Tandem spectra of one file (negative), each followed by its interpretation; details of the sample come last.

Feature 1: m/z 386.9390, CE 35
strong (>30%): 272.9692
Reads as inorganic or metal-containing ion. This scan alone may not settle the call. Confidence 0.78. Elutes at 9.9 min.

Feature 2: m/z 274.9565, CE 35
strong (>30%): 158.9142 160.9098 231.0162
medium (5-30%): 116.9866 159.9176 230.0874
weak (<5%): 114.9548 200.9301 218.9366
Reads as inorganic or metal-containing ion. Confidence 0.80. Elutes at 9.9 min.

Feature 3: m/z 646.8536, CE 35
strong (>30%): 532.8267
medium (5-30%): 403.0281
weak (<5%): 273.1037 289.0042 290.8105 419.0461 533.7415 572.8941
Reads as inorganic or metal-containing ion. Confidence 0.65. Elutes at 9.9 min.

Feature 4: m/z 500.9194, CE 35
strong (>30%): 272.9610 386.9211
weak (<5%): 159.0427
Reads as inorganic or metal-containing ion. Confidence 0.65. Elutes at 10.0 min.

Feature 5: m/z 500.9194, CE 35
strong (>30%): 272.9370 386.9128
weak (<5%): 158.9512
Reads as inorganic or metal-containing ion. This scan alone may not settle the call. Confidence 0.78. Elutes at 10.0 min.

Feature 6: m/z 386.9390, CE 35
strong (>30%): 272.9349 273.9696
Reads as inorganic or metal-containing ion. This scan alone may not settle the call. Confidence 0.78. Elutes at 10.0 min.

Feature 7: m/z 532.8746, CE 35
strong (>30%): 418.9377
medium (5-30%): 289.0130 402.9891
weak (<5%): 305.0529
Reads as inorganic or metal-containing ion. This scan alone may not settle the call. Confidence 0.78. Elutes at 10.1 min.

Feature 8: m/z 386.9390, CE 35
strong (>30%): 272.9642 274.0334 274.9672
Reads as inorganic or metal-containing ion. This scan alone may not settle the call. Confidence 0.78. Elutes at 10.1 min.

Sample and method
Listed for the study as a whole: Petroselinum crispum, blank sample
MS platform: LTQ-FT (Thermo Fisher Scientific)
Run details: organism: Petroselinum crispum; cultivar: Paramount; tissue: shoot; treatment: cultivation shelf grown
Data set: LC-MS analysis of parsley
